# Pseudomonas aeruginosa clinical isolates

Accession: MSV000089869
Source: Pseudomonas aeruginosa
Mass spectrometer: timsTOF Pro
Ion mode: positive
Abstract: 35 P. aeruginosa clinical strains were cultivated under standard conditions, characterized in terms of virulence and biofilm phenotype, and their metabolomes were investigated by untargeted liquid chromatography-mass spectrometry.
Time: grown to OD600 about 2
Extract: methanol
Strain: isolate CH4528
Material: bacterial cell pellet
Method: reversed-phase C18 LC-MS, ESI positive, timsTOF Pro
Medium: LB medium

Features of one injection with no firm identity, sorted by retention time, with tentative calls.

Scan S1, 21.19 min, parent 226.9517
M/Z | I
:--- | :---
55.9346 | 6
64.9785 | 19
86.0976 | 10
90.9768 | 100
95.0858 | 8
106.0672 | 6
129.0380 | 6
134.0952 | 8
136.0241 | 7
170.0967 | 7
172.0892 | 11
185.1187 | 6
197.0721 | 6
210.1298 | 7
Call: No confident match or formula.

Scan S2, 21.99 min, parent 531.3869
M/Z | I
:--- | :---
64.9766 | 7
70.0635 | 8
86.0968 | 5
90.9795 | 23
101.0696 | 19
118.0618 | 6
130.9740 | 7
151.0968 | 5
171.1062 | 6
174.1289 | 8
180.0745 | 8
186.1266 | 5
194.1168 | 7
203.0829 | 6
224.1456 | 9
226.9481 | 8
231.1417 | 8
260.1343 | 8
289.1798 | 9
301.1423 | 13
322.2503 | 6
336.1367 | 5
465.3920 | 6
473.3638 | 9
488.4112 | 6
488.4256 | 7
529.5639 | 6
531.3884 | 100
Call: Fragments with one fitting formula: 151.0968 C6H15O4+, 86.0968 C5H12N+. Commonly read as 86.0968 (leucine or isoleucine immonium), though other structures fit.

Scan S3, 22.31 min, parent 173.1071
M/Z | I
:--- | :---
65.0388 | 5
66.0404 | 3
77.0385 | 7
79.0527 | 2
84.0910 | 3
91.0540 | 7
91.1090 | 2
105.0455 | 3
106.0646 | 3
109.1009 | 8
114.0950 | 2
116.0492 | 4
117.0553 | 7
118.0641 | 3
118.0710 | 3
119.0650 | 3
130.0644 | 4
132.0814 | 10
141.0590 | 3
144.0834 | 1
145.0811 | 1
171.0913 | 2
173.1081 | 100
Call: Tentative composition C11H13N2+.
